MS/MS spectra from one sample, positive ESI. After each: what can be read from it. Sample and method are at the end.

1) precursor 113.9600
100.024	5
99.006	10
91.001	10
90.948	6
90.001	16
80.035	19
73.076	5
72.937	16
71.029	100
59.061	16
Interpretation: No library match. No confident formula. RT = 11.8 min

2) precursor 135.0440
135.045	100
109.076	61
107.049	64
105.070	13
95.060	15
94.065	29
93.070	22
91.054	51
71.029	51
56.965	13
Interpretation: Composition C8H7O2+; not identified further. RT = 4.9 min

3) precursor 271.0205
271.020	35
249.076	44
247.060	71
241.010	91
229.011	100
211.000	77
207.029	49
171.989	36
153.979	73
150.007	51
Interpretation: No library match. No confident formula. Mass differences fit CH2O to 241.010, C2H4O2 to 211.000. RT = 0.3 min

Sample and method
Source given for the study: food fermentation metagenome
MS platform: Q Exactive
Preparation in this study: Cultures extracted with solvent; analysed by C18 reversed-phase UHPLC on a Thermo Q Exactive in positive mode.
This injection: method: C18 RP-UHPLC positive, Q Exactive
Study: cheese cultures - Jan 2018
